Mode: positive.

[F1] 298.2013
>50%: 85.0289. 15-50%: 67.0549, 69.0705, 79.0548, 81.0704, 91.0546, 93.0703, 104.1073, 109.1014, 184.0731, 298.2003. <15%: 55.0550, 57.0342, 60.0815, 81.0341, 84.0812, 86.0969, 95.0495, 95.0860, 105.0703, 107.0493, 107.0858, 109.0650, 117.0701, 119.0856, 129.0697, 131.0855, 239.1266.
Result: Best ion formula, uncertain: C16H28NO4+. Estimated probability 0.88. Retention time: 2.4 min.
Peaks: 55.0550 = C4H7+; 57.0342 = C3H5O+; 60.0815 = C3H10N+; 67.0549 = C5H7+; 69.0705 = C5H9+; 79.0548 = C6H7+; 81.0341 = C5H5O+; 81.0704 = C6H9+; 84.0812 = C5H10N+; 85.0289 = C4H5O2+; 86.0969 = C5H12N+; 91.0546 = C7H7+; 93.0703 = C7H9+; 95.0495 = C6H7O+; 95.0860 = C7H11+; 104.1073 = C5H14NO+; 105.0703 = C8H9+; 107.0493 = C7H7O+; 107.0858 = C8H11+; 109.0650 = C7H9O+; 109.1014 = C8H13+; 117.0701 = C9H9+; 119.0856 = C9H11+; 129.0697 = C10H9+; 131.0855 = C10H11+; 184.0731 = C9H12O4+•; 298.2003 = C16H28NO4+ (precursor)

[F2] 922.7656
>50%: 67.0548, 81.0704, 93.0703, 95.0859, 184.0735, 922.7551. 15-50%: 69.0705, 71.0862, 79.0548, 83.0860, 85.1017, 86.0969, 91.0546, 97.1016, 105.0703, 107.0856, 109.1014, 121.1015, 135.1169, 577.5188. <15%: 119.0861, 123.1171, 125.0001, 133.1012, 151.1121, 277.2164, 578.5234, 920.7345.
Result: Small ions: 151.1121 C10H15O+, 135.1169 C10H15+, 133.1012 C10H13+, 123.1171 C9H15+, 121.1015 C9H13+, 119.0861 C9H11+, 109.1014 C8H13+, 107.0856 C8H11+, 105.0703 C8H9+, 97.1016 C7H13+, 95.0859 C7H11+, 93.0703 C7H9+, 91.0546 C7H7+, 86.0969 C5H12N+, 85.1017 C6H13+, 83.0860 C6H11+, 81.0704 C6H9+, 79.0548 C6H7+, 71.0862 C5H11+, 69.0705 C5H9+, 67.0548 C5H7+. Retention time: 5.4 min.

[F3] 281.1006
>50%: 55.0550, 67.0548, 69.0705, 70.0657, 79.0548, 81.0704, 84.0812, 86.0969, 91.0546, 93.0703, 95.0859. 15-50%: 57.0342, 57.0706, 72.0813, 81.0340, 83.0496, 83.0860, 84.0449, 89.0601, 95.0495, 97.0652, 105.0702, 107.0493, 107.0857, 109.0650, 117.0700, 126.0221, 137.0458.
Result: Precursor loses C6H8O6 to 105.0702. Small ions: 117.0700 C9H9+, 109.0650 C7H9O+, 107.0857 C8H11+, 107.0493 C7H7O+, 105.0702 C8H9+, 97.0652 C6H9O+, 95.0859 C7H11+, 95.0495 C6H7O+, 93.0703 C7H9+, 91.0546 C7H7+, 89.0601 C4H9O2+, 86.0969 C5H12N+, 84.0812 C5H10N+, 84.0449 C4H6NO+, 83.0860 C6H11+, 83.0496 C5H7O+, 81.0704 C6H9+, 81.0340 C5H5O+, 79.0548 C6H7+, 72.0813 C4H10N+, 70.0657 C4H8N+, 69.0705 C5H9+, 67.0548 C5H7+, 57.0706 C4H9+, 57.0342 C3H5O+, 55.0550 C4H7+. Retention time: 2.2 min.

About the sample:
Organism: Mus musculus
MS platform: Q Exactive
Method: C8 column, positive mode, Q Exactive
Latitude and longitude as deposited: 35.19 N, 97.44 W
Extract: methanol-water (1:1)
Material: heart slices
Dataset: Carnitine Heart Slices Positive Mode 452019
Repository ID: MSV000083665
